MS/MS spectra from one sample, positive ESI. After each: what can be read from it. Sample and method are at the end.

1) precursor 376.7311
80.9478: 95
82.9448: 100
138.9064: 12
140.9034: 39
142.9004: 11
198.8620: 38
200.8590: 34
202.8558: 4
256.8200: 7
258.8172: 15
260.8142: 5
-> Reads as inorganic or metal-containing ion. It comes off at 1.5 min.

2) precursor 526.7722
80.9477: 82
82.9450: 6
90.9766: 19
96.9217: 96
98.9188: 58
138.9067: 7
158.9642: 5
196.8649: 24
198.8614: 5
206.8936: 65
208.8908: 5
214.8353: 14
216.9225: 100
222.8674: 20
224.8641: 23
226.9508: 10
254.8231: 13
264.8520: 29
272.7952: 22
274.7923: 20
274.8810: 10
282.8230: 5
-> Reads as inorganic or metal-containing ion. It comes off at 1.5 min.

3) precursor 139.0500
70.0288: 15 C3H4NO+ (C3H3NO lost)
83.0489: 5 C5H7O+ (CN2O lost)
83.0603: 36 C4H7N2+ (C2O2 lost)
93.0694: 5
95.0489: 6
111.0552: 52 C5H7N2O+ (CO lost)
121.0282: 41
121.1010: 3
122.0327: 3
122.0598: 7
127.0495: 3
139.0498: 100 C6H7N2O2+ (precursor)
-> Ion C6H7N2O2+, likely [M+H]+ of C6H6N2O2; structure open. It comes off at 1.8 min.

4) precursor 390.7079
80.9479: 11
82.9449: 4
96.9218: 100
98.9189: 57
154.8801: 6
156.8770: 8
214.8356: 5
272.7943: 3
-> Reads as inorganic or metal-containing ion. It comes off at 1.5 min.

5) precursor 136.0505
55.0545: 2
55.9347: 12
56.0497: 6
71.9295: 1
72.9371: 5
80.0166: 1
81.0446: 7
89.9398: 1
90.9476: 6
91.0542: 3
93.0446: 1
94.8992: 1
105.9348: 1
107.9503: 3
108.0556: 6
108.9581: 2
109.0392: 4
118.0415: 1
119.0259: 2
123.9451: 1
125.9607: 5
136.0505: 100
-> Tentative composition C6H6N3O+. This spectrum alone may not be enough to confirm it. It comes off at 1.7 min.

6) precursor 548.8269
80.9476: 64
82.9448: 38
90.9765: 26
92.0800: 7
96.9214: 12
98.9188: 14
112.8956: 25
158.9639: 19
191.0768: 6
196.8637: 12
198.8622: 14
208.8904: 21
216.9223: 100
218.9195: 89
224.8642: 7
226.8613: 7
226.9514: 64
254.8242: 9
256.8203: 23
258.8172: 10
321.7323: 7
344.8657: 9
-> Reads as inorganic or metal-containing ion. It comes off at 1.4 min.

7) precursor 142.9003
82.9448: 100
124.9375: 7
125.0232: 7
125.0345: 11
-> Reads as inorganic or metal-containing ion. It comes off at 1.5 min.

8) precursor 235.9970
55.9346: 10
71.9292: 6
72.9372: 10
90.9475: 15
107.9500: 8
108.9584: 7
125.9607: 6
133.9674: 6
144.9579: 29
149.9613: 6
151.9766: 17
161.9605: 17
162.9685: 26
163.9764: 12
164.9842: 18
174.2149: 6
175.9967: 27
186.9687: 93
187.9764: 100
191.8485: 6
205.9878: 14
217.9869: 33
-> Reads as inorganic or metal-containing ion. It comes off at 1.8 min.

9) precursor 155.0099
57.0337: 13 C3H5O+ (H3PO4 lost)
98.9840: 100 H4O4P+ (C3H4O lost)
116.9945: 3
155.0102: 18 C3H8O5P+ (precursor)
-> Ion formula C3H8O5P+; adduct and structure open. It comes off at 1.7 min.
Ranked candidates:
  Glycerol 3-phosphate, O=P(O)(O)OCC(O)CO as [M+H-H2O]+ 30%
  glycerol 1,2-cyclic phosphate, O=P1(O)OCC(CO)O1 as [M+H]+ 4%
  not listed 66%

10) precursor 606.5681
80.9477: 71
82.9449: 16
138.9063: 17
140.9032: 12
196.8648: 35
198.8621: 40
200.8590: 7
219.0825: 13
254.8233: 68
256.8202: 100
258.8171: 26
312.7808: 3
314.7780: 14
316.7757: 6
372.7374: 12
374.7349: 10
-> Reads as inorganic or metal-containing ion. It comes off at 1.5 min.

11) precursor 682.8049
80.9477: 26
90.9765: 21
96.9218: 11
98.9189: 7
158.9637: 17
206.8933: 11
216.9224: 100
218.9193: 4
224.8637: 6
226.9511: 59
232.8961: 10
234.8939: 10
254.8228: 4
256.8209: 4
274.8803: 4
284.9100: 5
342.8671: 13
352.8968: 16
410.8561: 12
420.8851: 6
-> Reads as inorganic or metal-containing ion. It comes off at 1.4 min.

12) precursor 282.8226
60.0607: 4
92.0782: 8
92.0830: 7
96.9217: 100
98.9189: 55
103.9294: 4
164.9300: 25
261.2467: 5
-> Reads as inorganic or metal-containing ion. It comes off at 1.5 min.

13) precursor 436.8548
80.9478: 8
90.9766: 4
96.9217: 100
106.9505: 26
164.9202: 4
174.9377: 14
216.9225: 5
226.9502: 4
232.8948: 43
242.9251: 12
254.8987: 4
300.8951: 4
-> Reads as inorganic or metal-containing ion. It comes off at 1.4 min.

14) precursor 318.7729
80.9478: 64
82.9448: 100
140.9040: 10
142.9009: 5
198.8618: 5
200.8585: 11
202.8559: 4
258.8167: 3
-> Reads as inorganic or metal-containing ion. It comes off at 1.5 min.

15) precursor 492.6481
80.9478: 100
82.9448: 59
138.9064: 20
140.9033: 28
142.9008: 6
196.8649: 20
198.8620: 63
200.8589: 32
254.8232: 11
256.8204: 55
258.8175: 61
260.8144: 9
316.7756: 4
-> Reads as inorganic or metal-containing ion. It comes off at 1.5 min.

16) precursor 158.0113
94.0399: 100 C4H4N3+ (CHClO lost)
95.0239: 7 C4H3N2O+ (CH2ClN lost)
96.0317: 18 C4H4N2O+•
113.0344: 45
122.0348: 23 C5H4N3O+ (HCl lost)
158.0114: 79 C5H5ClN3O+ (precursor)
-> Ion C5H5ClN3O+, likely [M+H]+ of C5H4ClN3O; structure open. It comes off at 1.7 min.

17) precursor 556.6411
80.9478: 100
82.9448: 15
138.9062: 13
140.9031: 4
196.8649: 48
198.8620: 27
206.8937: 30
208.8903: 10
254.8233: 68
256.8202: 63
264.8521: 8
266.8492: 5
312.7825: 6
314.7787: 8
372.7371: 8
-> Reads as inorganic or metal-containing ion. It comes off at 1.5 min.

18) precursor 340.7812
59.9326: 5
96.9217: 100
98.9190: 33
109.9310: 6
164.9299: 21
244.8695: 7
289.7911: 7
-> Reads as inorganic or metal-containing ion. It comes off at 1.5 min.

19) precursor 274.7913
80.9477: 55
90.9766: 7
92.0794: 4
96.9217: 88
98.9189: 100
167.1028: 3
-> Reads as inorganic or metal-containing ion. It comes off at 1.5 min.

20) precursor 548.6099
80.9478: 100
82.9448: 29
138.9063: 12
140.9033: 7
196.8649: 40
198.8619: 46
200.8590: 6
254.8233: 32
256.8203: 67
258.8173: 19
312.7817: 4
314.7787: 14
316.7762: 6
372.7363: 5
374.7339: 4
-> Reads as inorganic or metal-containing ion. It comes off at 1.5 min.

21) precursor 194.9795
93.9563: 5
118.9630: 4
131.0016: 6
134.9584: 8 C3KN2O2+ (C2H4O2 lost)
138.0663: 3
148.9739: 5 C4H2KN2O2+ (CH2O2 lost)
149.0119: 31
149.9467: 3
150.9899: 40 C4H4KN2O2+ (CO2 lost)
152.9681: 4
166.9847: 100 C4H4KN2O3+ (CO lost)
167.0229: 10
168.9999: 16
177.0064: 20
184.9943: 6
194.9790: 10 C5H4KN2O4+ (precursor)
-> Tentative composition C5H4KN2O4+. This ion alone may not settle the call. It comes off at 1.8 min.

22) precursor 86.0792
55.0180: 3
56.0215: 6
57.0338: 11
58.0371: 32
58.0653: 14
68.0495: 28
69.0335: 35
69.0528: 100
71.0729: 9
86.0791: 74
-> Ion formula C4H9N2+; adduct and structure open. What was isolated is the M+1 isotope of that ion. It comes off at 1.7 min.

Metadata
Sample origin: Homo sapiens
Material: serum
Method: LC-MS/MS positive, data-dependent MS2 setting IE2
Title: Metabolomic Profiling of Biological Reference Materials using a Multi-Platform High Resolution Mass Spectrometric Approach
